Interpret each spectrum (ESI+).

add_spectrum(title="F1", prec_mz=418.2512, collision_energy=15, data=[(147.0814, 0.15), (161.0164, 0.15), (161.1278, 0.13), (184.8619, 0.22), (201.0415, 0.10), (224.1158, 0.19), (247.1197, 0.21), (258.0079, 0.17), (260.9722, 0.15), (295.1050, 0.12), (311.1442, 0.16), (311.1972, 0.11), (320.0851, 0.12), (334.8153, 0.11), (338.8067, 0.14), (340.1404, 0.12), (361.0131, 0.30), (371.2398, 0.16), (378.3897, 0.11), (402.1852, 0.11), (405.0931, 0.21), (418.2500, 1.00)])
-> Likely multiply charged ion. This ion alone may not settle the call. Confidence 0.90. tR 444 s.

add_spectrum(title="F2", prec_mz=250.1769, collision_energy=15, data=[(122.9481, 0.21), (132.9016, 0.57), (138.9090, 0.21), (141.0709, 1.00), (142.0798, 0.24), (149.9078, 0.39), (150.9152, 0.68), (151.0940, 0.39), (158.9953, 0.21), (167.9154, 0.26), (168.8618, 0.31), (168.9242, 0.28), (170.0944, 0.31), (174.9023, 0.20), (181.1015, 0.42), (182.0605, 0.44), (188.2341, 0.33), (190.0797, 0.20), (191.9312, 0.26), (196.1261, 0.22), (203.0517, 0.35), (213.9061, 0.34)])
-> No annotation. tR 446 s.

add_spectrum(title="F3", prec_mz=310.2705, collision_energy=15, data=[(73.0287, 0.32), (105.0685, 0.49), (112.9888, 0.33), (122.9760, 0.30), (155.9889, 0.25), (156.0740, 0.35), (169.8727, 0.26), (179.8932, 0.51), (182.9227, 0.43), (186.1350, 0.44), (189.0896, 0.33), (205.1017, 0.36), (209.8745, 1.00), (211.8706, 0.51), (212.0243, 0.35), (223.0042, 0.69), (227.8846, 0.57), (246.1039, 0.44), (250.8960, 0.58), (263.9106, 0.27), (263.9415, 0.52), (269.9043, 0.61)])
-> Ion formula probably C17H37NNaO2+. This ion alone may not settle the call. Some main peaks are unassigned, so the spectrum may be mixed. tR 449 s.

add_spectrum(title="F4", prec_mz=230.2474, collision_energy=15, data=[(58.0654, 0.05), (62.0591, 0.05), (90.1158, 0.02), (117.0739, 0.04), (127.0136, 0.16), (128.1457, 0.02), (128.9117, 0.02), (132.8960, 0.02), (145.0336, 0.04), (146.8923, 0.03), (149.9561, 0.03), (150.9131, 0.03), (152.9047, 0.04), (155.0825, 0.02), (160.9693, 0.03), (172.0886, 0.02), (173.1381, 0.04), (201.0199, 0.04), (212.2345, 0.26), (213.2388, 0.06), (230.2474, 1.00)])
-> Ion formula probably C14H32NO+. tR 451 s.

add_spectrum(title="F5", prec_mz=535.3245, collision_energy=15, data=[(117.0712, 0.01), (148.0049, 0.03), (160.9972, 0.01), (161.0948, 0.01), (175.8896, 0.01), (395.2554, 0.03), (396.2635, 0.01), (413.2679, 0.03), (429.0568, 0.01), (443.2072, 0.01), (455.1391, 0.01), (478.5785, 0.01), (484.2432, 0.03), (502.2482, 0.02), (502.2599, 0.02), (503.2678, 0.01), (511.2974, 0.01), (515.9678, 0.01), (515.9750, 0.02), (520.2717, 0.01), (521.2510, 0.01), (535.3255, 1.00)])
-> No confident match or formula. tR 452 s.

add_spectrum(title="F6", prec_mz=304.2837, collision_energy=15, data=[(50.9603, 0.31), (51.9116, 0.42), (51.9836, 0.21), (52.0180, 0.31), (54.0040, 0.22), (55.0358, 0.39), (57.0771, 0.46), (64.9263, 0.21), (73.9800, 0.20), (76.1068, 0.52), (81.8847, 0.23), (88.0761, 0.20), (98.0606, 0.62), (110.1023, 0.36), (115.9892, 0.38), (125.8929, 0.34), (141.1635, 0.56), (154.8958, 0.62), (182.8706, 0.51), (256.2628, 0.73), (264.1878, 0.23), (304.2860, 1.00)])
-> Ion formula probably C17H38NO3+. Some main peaks are unassigned, so the spectrum may be mixed. tR 454 s.

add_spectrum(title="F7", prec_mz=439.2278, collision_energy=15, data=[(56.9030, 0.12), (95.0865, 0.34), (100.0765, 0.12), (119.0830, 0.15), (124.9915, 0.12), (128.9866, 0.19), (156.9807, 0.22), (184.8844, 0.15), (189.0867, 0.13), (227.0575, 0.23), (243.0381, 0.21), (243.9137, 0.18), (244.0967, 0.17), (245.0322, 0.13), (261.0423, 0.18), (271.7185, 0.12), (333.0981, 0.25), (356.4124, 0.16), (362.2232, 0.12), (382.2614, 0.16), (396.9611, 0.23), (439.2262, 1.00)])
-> Unknown. tR 469 s.

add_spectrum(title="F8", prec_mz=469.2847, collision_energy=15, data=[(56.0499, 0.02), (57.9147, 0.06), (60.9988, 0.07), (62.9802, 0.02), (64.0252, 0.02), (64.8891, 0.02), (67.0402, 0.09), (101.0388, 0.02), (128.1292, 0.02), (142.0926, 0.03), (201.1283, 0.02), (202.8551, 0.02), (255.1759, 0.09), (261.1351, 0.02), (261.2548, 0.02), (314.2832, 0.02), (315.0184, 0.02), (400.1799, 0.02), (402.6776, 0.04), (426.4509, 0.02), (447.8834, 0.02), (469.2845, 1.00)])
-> Unknown. tR 472 s.

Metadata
MS platform: Waters SYNAPT G2-S
